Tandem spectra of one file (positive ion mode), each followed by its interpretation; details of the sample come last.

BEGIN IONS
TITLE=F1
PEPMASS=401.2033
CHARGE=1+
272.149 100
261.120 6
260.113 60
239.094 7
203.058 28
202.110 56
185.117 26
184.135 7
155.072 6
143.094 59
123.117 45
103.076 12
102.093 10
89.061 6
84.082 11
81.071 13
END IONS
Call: By mass alone: 123.117 C9H15+, 103.076 C5H11O2+, 102.093 C5H12NO+, 84.082 C5H10N+, 81.071 C6H9+. Formula candidates: C17H29N4O7+ (93% of fragment height). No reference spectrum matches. Retention 2.5 min.

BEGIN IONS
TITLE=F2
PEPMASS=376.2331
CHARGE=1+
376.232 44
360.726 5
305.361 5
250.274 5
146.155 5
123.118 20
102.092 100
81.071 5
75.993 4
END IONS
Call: Main product ions: 146.155 C8H20NO+, 123.118 C9H15+, 102.092 C5H12NO+, 81.071 C6H9+. Ion formula probably C18H34NO7+. Retention 1.7 min.

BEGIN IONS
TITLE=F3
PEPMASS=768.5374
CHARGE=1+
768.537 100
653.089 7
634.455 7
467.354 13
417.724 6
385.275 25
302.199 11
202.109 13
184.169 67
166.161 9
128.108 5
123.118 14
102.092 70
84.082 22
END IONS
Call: By mass alone: 166.161 C11H20N+, 128.108 C7H14NO+, 123.118 C9H15+, 84.082 C5H10N+. Possible markers: 84.082 (lysine or pipecolate immonium). No formula scored well. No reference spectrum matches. Retention 2.2 min.

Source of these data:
Source: Homo sapiens
Acquired on: Q Exactive
Study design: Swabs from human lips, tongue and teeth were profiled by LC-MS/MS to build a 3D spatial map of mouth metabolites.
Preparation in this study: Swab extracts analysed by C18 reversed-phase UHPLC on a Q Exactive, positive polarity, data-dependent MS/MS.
Material: mouth swab
Method: C18 RP-UHPLC, Q Exactive, positive mode
Data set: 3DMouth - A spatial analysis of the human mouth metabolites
Keywords: Human, Swab, Mouth, Teeth
